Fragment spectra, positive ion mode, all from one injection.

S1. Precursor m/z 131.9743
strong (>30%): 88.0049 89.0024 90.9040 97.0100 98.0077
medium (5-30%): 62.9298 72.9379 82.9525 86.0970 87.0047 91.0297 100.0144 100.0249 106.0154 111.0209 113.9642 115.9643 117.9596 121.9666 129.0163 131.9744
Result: Precursor loses H2O to 113.9642. No formula scored well. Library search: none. Retention time: 7.0 min.

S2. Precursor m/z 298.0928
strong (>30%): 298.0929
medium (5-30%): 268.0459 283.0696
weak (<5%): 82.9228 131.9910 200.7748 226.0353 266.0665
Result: Precursor loses CH4O to 266.0665. Formula candidates: C14H20NO2S2+ (85% of fragment height); C13H16NO7+ (77% of fragment height). The first would be C14H19NO2S2 as [M+H]+. Assuming C14H20NO2S2+: fragments: 268.0459 C12H14NO2S2+, 266.0665 C13H16NOS2+, 226.0353 C10H12NOS2+. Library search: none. Retention time: 7.1 min.

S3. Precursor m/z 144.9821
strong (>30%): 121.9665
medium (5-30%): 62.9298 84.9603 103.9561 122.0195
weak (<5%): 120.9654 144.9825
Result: Reads as inorganic or metal-containing ion. Retention time: 7.1 min.

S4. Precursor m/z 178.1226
strong (>30%): 119.0495 [C8H7O+ loss of C3H9N] 178.1225 [C11H16NO+ (precursor)]
medium (5-30%): 58.0660 [C3H8N+] 91.0549 [C7H7+ loss of C4H9NO] 128.9509 146.9616 155.9747
weak (<5%): 69.1029 69.9877 79.0415 81.0705 [C6H9+ loss of C5H7NO] 107.0858 [C8H11+ loss of C3H5NO] 121.1015 [C9H13+ loss of C2H3NO]
Result: C11H16NO+; most likely C11H16NO as [M]+. No structure assigned. Retention time: 7.2 min.
Candidates for C11H16NO [M]+, with the chance of each: (2-formylphenyl)methyl-trimethylazanium, C[N+](C)(C)Cc1ccccc1C=O: 35%; trimethyl(phenacyl)azanium, C[N+](C)(C)CC(=O)c1ccccc1: 14%; (3-formylphenyl)methyl-trimethylazanium, C[N+](C)(C)Cc1cccc(C=O)c1: 12%; (4-formylphenyl)methyl-trimethylazanium, C[N+](C)(C)Cc1ccc(C=O)cc1: 10%; something else: 29%

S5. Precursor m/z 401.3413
strong (>30%): 383.3307 [C27H43O+ loss of H2O] 401.3433 [C27H45O2+ (precursor)]
medium (5-30%): 57.0709 [C4H9+] 69.0706 [C5H9+] 81.0705 [C6H9+] 93.0705 [C7H9+] 95.0861 [C7H11+] 107.0856 [C8H11+] 109.1014 [C8H13+] 123.1179 [C9H15+] 128.0260 133.1015 [C10H13+] 135.1171 [C10H15+] 145.1016 [C11H13+] 157.1013 [C12H13+] 159.1178 [C12H15+] 178.1466 185.1330 [C14H17+] 289.2523 [C20H33O+] 311.2885 365.3208 [C27H41+ loss of 2 H2O] 384.3333
Result: C27H45O2+; most likely C27H44O2 as [M+H]+. No structure assigned. Likely class: Steroids and steroid derivatives. Retention time: 7.2 min.
Candidates for C27H44O2 [M+H]+, with the chance of each: Colestolone, CC(C)CCCC(C)C1CC(=O)C2=C3CCC4CC(O)CCC4(C)C3CCC21C: 26%; Cholesta-5,7-diene-1,3-diol, CC(C)CCCC(C)C1CCC2C3=CC=C4CC(O)CC(O)C4(C)C3CCC21C: 8%; 7-Dehydrocholesterol 5,6-oxide, CC(C)CCCC(C)C1CCC2C3=CC4OC45CC(O)CCC5(C)C3CCC21C: 8%; 25-Hydroxytachysterol 3, CC1=C(C=CC2=CCCC3(C)C2CCC3C(C)CCCC(C)(C)O)CC(O)CC1: 7%; CC1=C(C=CC2=CCCC3(C)C2CCC3C(C)CCCC(C)C)CC(O)CC1O: 7%; something else: 44%

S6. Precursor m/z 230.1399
strong (>30%): 230.1401 [C12H16N5+ (precursor)]
medium (5-30%): 124.0868 [C6H10N3+] 148.0871 [C8H10N3+ loss of C4H6N2]
weak (<5%): 107.0596 [C6H7N2+] 140.9653 176.0857 210.9495
Result: The ion is C12H16N5+. A better scan would help confirm this. Retention time: 7.2 min.

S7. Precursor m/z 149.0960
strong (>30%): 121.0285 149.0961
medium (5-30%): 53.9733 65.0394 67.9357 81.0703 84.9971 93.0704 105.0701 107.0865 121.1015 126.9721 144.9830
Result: The ion is C10H13O+. Retention time: 7.2 min.

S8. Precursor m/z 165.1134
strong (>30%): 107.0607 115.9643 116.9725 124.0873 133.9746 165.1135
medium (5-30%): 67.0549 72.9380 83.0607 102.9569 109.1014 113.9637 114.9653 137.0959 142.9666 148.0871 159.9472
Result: Tentative composition C8H13N4+. Retention time: 7.3 min.

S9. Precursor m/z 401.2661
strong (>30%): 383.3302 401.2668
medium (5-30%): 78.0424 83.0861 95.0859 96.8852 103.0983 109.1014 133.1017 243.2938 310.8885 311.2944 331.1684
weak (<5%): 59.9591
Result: Tentative composition C23H38NaO4+. This ion alone may not settle the call. Retention time: 7.3 min.

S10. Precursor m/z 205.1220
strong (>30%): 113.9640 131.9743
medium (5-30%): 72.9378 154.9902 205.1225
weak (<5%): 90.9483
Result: Reads as inorganic or metal-containing ion. Retention time: 7.3 min.

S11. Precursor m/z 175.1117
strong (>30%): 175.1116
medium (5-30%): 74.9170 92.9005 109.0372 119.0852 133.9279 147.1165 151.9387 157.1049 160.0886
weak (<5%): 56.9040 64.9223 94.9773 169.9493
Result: Tentative composition C12H15O+. Retention time: 7.4 min.

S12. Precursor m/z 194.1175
strong (>30%): 135.0441 [C8H7O2+ loss of C3H9N] 194.1176 [C11H16NO2+ (precursor)]
medium (5-30%): 58.0659 [C3H8N+] 138.0662
weak (<5%): 107.0494 [C7H7O+ loss of C4H9NO]
Result: Tentatively (4-carboxyphenyl)methyl-trimethylazanium, C[N+](C)(C)Cc1ccc(C(=O)O)cc1 (C11H16NO2, [M]+). Retention time: 7.4 min.
Candidates for C11H16NO2 [M]+, with the chance of each: (4-carboxyphenyl)methyl-trimethylazanium, C[N+](C)(C)Cc1ccc(C(=O)O)cc1: 56%; (3-carboxyphenyl)methyl-trimethylazanium, C[N+](C)(C)Cc1cccc(C(=O)O)c1: 6%; something else: 38%

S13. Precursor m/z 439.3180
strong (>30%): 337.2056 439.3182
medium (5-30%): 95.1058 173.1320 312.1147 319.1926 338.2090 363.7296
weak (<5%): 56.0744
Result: Tentative composition C27H44NaO3+. A better scan would help confirm this. Retention time: 7.4 min.

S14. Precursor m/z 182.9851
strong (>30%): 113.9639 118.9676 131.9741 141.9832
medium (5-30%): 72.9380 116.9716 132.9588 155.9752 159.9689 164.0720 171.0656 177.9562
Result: Reads as inorganic or metal-containing ion. Retention time: 7.4 min.

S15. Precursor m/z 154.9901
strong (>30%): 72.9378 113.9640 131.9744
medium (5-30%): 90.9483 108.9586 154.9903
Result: Reads as inorganic or metal-containing ion. Retention time: 7.4 min.

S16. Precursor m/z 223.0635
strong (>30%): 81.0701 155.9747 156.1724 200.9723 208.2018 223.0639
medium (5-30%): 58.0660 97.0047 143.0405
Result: Reads as inorganic or metal-containing ion. A better scan would help confirm this. Retention time: 7.5 min.

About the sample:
Source: Rattus norvegicus
Instrument: Q Exactive
Extract: methanol-water methanol-water (1:1)
Treatment: control diet
Sleep: sleep deprivation
Time: time point 4
Latitude and longitude as deposited: 42.06 N, 87.67 W
Material: feces
Strain: Sprague Dawley
Method: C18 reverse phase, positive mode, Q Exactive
Data set: ONR Primary - Stool and Plasma
